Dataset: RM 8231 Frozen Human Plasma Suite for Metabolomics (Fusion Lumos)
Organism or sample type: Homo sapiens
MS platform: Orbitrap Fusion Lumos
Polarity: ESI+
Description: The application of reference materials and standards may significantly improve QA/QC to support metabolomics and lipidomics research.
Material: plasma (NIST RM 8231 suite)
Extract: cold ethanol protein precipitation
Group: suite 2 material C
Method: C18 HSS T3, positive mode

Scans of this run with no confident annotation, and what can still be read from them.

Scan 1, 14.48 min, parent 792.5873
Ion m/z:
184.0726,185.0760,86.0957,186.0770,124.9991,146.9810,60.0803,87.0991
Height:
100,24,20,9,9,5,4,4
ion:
C5H15NO4P+,-,C5H12N+,-,C2H6O4P+,-,-,-
Annotation: Probably PC O-38:6, C46H82NO7P, as [M+H]+.

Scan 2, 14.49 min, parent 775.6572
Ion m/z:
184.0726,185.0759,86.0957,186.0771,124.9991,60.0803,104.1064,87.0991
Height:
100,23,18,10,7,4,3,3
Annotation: Tentative composition C44H90N2O6P+. What was isolated is the M+2 isotope of that ion.

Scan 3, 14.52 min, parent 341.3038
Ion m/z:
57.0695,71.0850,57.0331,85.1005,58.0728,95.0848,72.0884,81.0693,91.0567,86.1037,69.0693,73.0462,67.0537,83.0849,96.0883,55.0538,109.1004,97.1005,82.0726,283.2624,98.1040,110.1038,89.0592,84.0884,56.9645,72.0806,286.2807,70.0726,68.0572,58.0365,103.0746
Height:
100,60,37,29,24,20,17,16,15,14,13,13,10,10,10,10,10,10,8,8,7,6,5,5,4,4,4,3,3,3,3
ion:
C4H9+,C5H11+,C3H5O+,C6H13+,-,C7H11+,-,C6H9+,-,-,C5H9+,-,C5H7+,C6H11+,-,C4H7+,C8H13+,C7H13+,-,-,-,-,-,-,-,-,-,-,-,-,-
Annotation: Probably MG 18:0, C21H42O4, as [M+H-H2O]+.

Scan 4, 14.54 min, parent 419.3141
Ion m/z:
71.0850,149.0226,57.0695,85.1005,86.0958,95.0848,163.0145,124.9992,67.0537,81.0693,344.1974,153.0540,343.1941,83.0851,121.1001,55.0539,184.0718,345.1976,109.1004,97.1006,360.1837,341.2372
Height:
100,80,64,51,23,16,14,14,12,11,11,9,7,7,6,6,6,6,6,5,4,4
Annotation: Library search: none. No formula scored well. Low-mass fragments fit 153.0540 C8H9O3+, 121.1001 C9H13+, 109.1004 C8H13+, 95.0848 C7H11+, 86.0958 C5H12N+, 85.1005 C6H13+, 83.0851 C6H11+, 81.0693 C6H9+, 71.0850 C5H11+, 67.0537 C5H7+, 57.0695 C4H9+, 55.0539 C4H7+.

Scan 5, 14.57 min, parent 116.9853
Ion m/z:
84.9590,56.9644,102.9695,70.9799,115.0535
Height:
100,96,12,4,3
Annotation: Likely inorganic or metal-containing ion.

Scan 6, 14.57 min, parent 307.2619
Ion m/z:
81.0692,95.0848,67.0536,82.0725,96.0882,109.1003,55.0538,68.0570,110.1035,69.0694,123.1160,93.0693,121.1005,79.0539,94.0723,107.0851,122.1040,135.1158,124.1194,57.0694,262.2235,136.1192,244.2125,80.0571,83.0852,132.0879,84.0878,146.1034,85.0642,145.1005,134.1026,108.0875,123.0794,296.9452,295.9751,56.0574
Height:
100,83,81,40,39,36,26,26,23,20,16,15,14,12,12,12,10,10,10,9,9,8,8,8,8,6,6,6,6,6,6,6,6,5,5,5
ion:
C6H9+,C7H11+,C5H7+,-,-,C8H13+,C4H7+,-,-,C5H9+,C9H15+,C7H9+,C9H13+,C6H7+,-,C8H11+,-,C10H15+,-,C4H9+,-,-,-,-,C6H11+,-,-,-,C5H9O+,C11H13+,-,-,C8H11O+,-,-,-
Annotation: Likely formula C20H34O2 ([M+H]+, ion C20H35O2+).

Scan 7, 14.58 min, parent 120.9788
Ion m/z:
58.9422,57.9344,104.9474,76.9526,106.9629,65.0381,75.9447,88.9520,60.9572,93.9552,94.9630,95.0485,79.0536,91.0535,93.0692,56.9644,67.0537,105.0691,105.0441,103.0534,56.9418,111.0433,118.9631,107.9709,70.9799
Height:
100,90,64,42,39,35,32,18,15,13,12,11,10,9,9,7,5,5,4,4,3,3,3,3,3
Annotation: Likely inorganic or metal-containing ion.

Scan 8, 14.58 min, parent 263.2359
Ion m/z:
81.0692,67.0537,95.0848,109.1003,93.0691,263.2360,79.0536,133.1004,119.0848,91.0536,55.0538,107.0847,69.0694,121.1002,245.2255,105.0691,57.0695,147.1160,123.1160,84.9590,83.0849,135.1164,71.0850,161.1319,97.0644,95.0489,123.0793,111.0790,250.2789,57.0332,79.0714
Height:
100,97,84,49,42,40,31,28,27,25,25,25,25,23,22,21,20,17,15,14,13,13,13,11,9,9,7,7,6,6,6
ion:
C6H9+,C5H7+,C7H11+,C8H13+,C7H9+,C18H31O+ (precursor),C6H7+,C10H13+,C9H11+,C7H7+,C4H7+,C8H11+,C5H9+,C9H13+,C18H29+ (loss of H2O),C8H9+,C4H9+,C11H15+,C9H15+,-,C6H11+,C10H15+,C5H11+,C12H17+,C6H9O+,C6H7O+,C8H11O+,C7H11O+,-,C3H5O+,-
Annotation: The ion is C18H31O+.

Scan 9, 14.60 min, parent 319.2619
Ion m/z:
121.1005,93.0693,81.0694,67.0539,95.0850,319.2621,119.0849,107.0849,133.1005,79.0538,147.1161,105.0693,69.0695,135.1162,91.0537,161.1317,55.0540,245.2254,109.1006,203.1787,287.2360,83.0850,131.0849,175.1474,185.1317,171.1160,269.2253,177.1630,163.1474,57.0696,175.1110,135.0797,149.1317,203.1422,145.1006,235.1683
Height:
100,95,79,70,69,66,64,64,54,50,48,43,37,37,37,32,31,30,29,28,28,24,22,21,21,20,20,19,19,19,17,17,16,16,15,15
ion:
C9H13+,C7H9+,C6H9+,C5H7+,C7H11+,C21H35O2+ (precursor),C9H11+,C8H11+,C10H13+,C6H7+,C11H15+,C8H9+,C5H9+,C10H15+,C7H7+,C12H17+,C4H7+,C18H29+ (loss of C3H6O2),C8H13+,C15H23+,-,C6H11+,C10H11+,C13H19+,-,C13H15+,C20H29+ (loss of CH6O2),C13H21+,C12H19+,C4H9+,C12H15O+,C9H11O+,C11H17+,C14H19O+,C11H13+,C15H23O2+ (loss of C6H12)
Annotation: A weak lead: FA 20:3;O methyl ester, C21H36O3, [M+H-H2O]+.

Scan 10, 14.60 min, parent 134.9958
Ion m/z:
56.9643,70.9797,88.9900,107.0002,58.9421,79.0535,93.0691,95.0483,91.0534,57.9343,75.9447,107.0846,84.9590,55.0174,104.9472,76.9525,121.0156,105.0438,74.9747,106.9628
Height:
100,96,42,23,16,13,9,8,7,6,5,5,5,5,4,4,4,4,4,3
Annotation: Probably not a sample metabolite as such: calcium adduct ion, CaC2H7O4+.

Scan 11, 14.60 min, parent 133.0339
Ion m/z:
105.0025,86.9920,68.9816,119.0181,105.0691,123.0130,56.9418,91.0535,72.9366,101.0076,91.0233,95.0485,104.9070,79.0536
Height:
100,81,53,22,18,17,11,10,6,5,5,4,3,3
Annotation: Probably not a sample metabolite as such: magnesium adduct ion, MgC3H9O4+.

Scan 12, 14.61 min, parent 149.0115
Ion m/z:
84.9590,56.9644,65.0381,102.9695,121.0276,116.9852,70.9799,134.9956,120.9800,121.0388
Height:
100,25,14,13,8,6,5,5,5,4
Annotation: Probably not a sample metabolite as such: calcium adduct ion, CaC3H9O4+. This scan alone may not settle the call.

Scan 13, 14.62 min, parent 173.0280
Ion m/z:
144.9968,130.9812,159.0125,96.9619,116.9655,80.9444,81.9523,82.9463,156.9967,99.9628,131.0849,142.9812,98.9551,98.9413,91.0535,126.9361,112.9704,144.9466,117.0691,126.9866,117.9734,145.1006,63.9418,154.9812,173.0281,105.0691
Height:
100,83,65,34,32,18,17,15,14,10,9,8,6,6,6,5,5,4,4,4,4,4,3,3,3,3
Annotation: Likely inorganic or metal-containing ion. This scan alone may not settle the call.

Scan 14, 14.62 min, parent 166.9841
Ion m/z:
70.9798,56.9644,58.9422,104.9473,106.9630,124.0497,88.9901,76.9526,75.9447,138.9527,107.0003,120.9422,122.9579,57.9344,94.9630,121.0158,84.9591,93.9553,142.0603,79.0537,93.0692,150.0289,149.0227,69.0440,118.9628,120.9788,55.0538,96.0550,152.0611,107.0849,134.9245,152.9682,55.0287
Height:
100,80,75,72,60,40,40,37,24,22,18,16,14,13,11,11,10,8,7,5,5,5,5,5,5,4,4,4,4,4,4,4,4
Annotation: Likely inorganic or metal-containing ion.

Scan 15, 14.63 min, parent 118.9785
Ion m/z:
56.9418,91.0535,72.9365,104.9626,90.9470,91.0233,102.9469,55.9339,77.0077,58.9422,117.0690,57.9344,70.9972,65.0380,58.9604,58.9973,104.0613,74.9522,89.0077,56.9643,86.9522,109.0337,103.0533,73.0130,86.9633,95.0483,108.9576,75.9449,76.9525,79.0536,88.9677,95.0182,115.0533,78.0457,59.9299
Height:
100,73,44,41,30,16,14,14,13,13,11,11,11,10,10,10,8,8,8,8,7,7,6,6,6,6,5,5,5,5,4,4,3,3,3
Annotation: Probably not a sample metabolite as such: iron adduct ion, FeC2H7O2+.
